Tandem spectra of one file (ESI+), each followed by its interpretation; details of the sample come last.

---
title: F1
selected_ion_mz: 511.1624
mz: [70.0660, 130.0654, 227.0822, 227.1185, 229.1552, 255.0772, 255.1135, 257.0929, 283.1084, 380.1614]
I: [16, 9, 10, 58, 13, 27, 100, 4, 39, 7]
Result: Formula candidates: C28H23N4O6+ 0.39. Small ions: 130.0654 C9H8N+. tR 695 s.

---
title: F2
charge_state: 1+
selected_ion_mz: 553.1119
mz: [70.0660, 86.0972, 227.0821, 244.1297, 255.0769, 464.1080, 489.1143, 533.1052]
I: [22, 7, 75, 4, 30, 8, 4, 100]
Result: Neutral losses: HF to 533.1052. Small ions: 86.0972 C5H12N+. tR 696 s.

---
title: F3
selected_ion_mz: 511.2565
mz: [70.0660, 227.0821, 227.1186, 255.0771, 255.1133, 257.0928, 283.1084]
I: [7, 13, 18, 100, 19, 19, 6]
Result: Tentative composition C27H35N4O6+. tR 697 s.
Assigned peaks: 70.0660 C4H8N+; 227.0821 C13H11N2O2+; 227.1186 C14H15N2O+; 255.0771 C14H11N2O3+; 255.1133 C15H15N2O2+; 257.0928 C14H13N2O3+; 283.1084 C16H15N2O3+
Possible structures for C27H34N4O6 [M+H]+ (probability): CNC(=O)Oc1cc(-c2ccc(OCC(CC(C)CN)C(=O)OC(C)(C)C)c(-c3ccno3)c2)ccn1: 11%; not listed: 89%

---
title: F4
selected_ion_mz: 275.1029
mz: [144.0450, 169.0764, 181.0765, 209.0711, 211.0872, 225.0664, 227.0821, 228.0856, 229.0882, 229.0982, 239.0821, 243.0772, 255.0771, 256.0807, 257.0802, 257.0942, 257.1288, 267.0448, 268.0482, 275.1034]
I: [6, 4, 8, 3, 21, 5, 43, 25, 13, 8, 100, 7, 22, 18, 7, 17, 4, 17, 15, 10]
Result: Formula candidates: C14H15N2O4+ 0.89. The first would be C14H14N2O4 as [M+H]+. Under C14H15N2O4+: fragments: 243.0772 C13H11N2O3+, 239.0821 C14H11N2O2+, 229.0982 C13H13N2O2+, 227.0821 C13H11N2O2+, 225.0664 C13H9N2O2+, 211.0872 C13H11N2O+, 181.0765 C12H9N2+, 144.0450 C9H6NO+. Neutral losses: 2 H2O to 239.0821, CH2O2 + H2O to 211.0872. tR 697 s.

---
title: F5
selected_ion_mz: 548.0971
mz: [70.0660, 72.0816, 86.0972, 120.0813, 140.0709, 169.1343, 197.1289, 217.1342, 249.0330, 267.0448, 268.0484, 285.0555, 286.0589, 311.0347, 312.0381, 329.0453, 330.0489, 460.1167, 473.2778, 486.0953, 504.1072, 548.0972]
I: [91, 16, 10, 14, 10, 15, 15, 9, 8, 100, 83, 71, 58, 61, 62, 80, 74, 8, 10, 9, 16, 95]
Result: Neutral losses: CO2 to 504.1072. Small ions: 169.1343 C9H17N2O+, 140.0709 C7H10NO2+, 120.0813 C8H10N+, 86.0972 C5H12N+. tR 699 s.

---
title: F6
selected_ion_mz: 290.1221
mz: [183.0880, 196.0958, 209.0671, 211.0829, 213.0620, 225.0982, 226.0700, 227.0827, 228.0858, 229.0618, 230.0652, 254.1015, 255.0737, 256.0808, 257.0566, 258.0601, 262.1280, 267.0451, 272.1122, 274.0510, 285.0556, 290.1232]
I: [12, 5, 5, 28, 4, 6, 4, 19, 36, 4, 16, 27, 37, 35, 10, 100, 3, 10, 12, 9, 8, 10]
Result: Neutral losses: H2O to 272.1122, 2 H2O to 254.1015. tR 704 s.

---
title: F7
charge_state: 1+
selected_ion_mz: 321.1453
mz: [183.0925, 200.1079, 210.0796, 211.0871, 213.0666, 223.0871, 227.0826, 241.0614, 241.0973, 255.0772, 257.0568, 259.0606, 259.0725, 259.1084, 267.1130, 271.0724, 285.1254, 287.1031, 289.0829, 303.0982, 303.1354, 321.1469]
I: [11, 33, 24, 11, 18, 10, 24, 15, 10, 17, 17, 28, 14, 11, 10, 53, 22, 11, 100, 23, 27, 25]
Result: Ion formula C16H21N2O5+; adduct and structure open. This scan alone may not settle the call. tR 704 s.
Assigned peaks: 183.0925 C12H11N2+; 200.1079 C13H14NO+; 210.0796 C13H10N2O+•; 211.0871 C13H11N2O+; 223.0871 C14H11N2O+ loss of C2H10O4; 227.0826 C13H11N2O2+ loss of C3H10O3; 241.0614 C13H9N2O3+ loss of C3H12O2; 241.0973 C14H13N2O2+ loss of C2H8O3; 255.0772 C14H11N2O3+ loss of C2H10O2; 259.0725 C13H11N2O4+ loss of C3H10O; 259.1084 C14H15N2O3+ loss of C2H6O2; 267.1130 C16H15N2O2+ loss of 3 H2O; 285.1254 C16H17N2O3+ loss of 2 H2O; 287.1031 C15H15N2O4+ loss of CH6O; 303.1354 C16H19N2O4+ loss of H2O; 321.1469 C16H21N2O5+ (precursor)
Possible structures for C16H20N2O5 [M+H]+ (probability): CC1OC(c2ccccc2O)=NC1C(=O)NCCCCC(=O)O (in silico): 10%; not listed: 90%

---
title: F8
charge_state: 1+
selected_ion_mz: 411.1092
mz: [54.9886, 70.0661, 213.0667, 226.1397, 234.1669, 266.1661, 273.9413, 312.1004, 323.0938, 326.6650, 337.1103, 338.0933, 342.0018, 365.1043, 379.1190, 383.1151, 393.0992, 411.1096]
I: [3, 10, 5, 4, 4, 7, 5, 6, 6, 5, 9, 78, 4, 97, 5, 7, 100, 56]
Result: Formula candidates: C19H19F3N2O3P+ 0.69; C16H25Cl2N2O6+ 0.13. The first would be C19H18F3N2O3P as [M+H]+. Under C19H19F3N2O3P+: assigned ions: 312.1004 C19H13F3N+, 70.0661 C4H8N+. Neutral losses: H2O to 393.0992, CH2O2 to 365.1043. tR 706 s.

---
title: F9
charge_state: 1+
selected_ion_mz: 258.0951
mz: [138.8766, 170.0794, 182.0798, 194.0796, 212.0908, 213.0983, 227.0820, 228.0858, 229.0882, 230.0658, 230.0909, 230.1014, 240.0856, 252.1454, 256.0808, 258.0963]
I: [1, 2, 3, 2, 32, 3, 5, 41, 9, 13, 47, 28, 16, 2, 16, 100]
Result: Neutral losses: H2O to 240.0856, CO to 230.1014, CH2O to 228.0858, CH2O2 to 212.0908. tR 710 s.

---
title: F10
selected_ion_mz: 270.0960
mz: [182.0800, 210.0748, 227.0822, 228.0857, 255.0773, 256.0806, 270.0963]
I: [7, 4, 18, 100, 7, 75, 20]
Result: Ion formula C15H13N2O3+; adduct and structure open. What was isolated is the M+1 isotope of that ion. tR 713 s.

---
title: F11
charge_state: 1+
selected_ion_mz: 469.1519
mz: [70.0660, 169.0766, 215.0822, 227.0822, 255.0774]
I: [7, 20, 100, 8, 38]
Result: Tentative composition C26H21N4O5+. tR 715 s.
Assigned peaks: 70.0660 C4H8N+; 169.0766 C11H9N2+; 215.0822 C12H11N2O2+; 227.0822 C13H11N2O2+; 255.0774 C14H11N2O3+

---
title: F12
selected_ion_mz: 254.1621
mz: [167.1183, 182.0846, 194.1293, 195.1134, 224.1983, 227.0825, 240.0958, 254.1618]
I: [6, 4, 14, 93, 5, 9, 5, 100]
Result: [M+H]+ of C11H19N5O2; a weak lead is Verpacamide A, NC(N)=NCCCC1NC(=O)C2CCCN2C1=O or something close to it. Class: Carboxylic acids and derivatives. tR 720 s.
Assigned peaks: 167.1183 C9H15N2O+ loss of C2H5N3O; 194.1293 C10H16N3O+ loss of CH4N2O; 195.1134 C10H15N2O2+ loss of CH5N3; 254.1618 C11H20N5O2+ (precursor)
Possible structures for C11H19N5O2 [M+H]+ (probability): Verpacamide A, NC(N)=NCCCC1NC(=O)C2CCCN2C1=O: 59%; not listed: 41%

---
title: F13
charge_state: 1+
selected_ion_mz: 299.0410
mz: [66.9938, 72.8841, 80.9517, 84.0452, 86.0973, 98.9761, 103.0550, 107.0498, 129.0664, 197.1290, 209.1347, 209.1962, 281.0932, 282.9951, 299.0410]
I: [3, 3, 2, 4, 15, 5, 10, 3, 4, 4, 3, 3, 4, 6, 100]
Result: Small ions: 107.0498 C7H7O+. tR 720 s.

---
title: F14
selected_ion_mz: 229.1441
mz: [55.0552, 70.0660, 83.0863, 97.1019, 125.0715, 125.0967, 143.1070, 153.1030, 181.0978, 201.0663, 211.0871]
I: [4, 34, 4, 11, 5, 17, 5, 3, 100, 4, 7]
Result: Neutral losses: C5H8O4 to 97.1019. Small ions: 143.1070 C8H15O2+, 125.0967 C8H13O+, 97.1019 C7H13+. tR 721 s.

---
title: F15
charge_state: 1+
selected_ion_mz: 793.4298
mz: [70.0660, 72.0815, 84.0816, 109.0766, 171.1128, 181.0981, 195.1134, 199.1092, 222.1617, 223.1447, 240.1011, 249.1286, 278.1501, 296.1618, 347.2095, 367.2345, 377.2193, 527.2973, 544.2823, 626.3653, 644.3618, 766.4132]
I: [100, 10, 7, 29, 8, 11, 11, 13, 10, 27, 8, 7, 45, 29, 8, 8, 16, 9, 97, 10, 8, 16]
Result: Small ions: 109.0766 C6H9N2+, 72.0815 C4H10N+. tR 721 s.

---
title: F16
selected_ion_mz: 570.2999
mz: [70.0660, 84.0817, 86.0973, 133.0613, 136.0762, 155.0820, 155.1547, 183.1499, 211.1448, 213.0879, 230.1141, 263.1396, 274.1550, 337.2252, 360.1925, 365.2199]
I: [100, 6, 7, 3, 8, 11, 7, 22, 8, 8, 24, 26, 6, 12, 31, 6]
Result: Small ions: 155.1547 C9H19N2+, 155.0820 C7H11N2O2+, 136.0762 C8H10NO+. tR 722 s.

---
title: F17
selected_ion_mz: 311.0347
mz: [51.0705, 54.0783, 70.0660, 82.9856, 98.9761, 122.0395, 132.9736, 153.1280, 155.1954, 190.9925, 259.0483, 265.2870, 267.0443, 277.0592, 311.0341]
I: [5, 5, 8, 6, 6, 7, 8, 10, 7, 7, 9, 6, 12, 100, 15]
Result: Neutral losses: CO2 to 267.0443. tR 723 s.

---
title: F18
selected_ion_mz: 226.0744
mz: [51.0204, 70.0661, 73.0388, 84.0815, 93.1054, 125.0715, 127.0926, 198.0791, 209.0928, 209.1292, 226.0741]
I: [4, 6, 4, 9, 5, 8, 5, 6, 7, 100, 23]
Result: Small ions: 125.0715 C6H9N2O+, 84.0815 C5H10N+. tR 726 s.

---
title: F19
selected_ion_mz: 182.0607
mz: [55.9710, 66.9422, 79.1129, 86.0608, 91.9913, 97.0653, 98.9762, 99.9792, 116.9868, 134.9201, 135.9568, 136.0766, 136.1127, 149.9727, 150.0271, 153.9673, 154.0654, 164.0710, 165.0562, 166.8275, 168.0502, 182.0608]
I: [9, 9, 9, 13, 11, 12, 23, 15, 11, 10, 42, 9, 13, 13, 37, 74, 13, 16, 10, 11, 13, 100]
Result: Tentative composition C12H8NO+. Another ion of the same compound would help confirm this. tR 728 s.

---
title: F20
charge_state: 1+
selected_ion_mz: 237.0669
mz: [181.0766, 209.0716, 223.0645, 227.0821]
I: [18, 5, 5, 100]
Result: Ion formula C14H9N2O2+; adduct and structure open. Much of the strong signal is not assigned to this ion. tR 729 s.

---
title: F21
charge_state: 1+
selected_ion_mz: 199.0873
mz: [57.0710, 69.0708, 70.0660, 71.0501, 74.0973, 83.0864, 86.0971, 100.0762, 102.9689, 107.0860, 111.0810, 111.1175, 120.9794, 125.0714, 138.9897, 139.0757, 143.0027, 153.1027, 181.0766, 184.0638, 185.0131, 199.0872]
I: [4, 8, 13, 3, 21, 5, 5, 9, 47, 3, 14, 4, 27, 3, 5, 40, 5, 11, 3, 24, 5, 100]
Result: Ion C12H11N2O+, likely [M+H]+ of C12H10N2O; structure open. tR 730 s.

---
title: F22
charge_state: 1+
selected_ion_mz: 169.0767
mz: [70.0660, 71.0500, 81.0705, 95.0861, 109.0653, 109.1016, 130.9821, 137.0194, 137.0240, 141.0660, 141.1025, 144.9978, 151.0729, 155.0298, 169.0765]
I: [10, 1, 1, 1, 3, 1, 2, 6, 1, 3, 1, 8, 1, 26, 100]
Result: Tentative composition C11H9N2+. May be an in-source fragment. tR 730 s.

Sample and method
Sample origin: Pseudomonas fluorescens
Acquired on: Q Exactive
Preparation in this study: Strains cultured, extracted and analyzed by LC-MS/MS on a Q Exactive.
Strain: PgKB31
Study: Tiny Earth JGI strains Batch 1
Accession: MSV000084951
